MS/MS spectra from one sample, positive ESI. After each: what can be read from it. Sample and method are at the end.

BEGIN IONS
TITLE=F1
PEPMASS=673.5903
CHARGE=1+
59.050 5 C3H7O+
73.094 4
207.100 13
258.848 3
283.152 13
305.246 63 C18H34NaO2+
369.351 6
455.382 4
484.551 4
673.591 100 precursor
END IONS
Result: A weak lead: CE 18:1, C45H78O2, [M+Na]+.

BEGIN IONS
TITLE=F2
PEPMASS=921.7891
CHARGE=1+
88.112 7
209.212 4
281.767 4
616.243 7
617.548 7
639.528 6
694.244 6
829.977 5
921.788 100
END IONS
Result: Ion formula probably C58H106NaO6+.

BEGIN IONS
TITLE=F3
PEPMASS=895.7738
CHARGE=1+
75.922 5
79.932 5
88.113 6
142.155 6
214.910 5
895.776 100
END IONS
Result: Composition C56H104NaO6+; not identified further. Another ion of the same compound would help confirm this.

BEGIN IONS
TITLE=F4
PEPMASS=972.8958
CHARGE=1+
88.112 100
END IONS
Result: Ion formula probably C62H118NO6+. Class: Glycerolipids.

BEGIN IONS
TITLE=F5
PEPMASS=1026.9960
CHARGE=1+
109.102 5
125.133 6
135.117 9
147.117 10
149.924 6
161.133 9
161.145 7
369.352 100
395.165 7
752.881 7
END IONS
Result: By mass alone: 161.133 C12H17+, 147.117 C11H15+, 135.117 C10H15+, 125.133 C9H17+, 109.102 C8H13+. Formula: undetermined. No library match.

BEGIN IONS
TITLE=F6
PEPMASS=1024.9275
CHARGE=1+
80.975 6
88.112 100
231.865 6
238.808 6
248.056 5 C12H10NO5+
250.984 5
569.545 6
END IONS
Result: Ion formula probably C66H122NO6+. Class: Glycerolipids.

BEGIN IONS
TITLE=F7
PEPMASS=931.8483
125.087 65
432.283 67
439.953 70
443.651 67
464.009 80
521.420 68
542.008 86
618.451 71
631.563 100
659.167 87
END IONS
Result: Ion formula probably C58H111N2O6+. Another ion of the same compound would help confirm this. Some main peaks are unassigned, so the spectrum may be mixed.

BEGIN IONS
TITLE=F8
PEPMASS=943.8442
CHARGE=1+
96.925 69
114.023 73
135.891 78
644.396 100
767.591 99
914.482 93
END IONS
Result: Composition C59H111N2O6+; not identified further. Another ion of the same compound would help confirm this. Some main peaks are unassigned, so the spectrum may be mixed.

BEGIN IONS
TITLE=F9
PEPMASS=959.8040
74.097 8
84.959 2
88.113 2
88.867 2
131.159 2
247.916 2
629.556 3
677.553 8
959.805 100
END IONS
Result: Composition C61H108NaO6+; not identified further. Another ion of the same compound would help confirm this.

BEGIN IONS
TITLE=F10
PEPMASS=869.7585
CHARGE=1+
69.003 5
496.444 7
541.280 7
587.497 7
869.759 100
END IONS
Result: Composition C54H102NaO6+; not identified further. Another ion of the same compound would help confirm this.

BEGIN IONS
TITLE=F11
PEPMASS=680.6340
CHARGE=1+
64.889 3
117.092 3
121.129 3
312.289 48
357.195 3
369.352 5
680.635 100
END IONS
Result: Formula candidates: C46H82NO2+ (68% of fragment height). Assuming C46H82NO2+: peaks explained: 369.352 C27H45+, 312.289 C19H38NO2+, 117.092 C6H13O2+. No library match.

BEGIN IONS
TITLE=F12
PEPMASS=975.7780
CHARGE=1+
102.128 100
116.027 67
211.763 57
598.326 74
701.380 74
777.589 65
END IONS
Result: Composition C61H108KO6+; not identified further. Another ion of the same compound would help confirm this. Some main peaks are unassigned, so the spectrum may be mixed.

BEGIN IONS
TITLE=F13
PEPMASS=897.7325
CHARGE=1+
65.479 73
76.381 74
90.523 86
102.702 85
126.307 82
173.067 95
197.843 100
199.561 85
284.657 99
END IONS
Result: Composition C55H102KO6+; not identified further. Another ion of the same compound would help confirm this. Some main peaks are unassigned, so the spectrum may be mixed.

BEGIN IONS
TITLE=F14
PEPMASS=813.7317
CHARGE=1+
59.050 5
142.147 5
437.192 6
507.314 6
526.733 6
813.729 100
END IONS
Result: Composition C51H98NaO5+; not identified further. Another ion of the same compound would help confirm this.

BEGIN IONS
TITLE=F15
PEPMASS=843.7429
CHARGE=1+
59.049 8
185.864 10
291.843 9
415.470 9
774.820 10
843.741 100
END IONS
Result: Composition C52H100NaO6+; not identified further. Another ion of the same compound would help confirm this.

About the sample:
Organism or sample type: Homo sapiens
Mass spectrometer: Thermo Q Exactive Orbitrap
Preparation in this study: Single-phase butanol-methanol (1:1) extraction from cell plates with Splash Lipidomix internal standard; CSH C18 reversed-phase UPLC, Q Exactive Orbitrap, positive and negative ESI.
Material: LNCaP AI cells
Method: positive polarity, reversed-phase C18
Extract: butanol-methanol (1:1)
Strain: LNCaP AI
Run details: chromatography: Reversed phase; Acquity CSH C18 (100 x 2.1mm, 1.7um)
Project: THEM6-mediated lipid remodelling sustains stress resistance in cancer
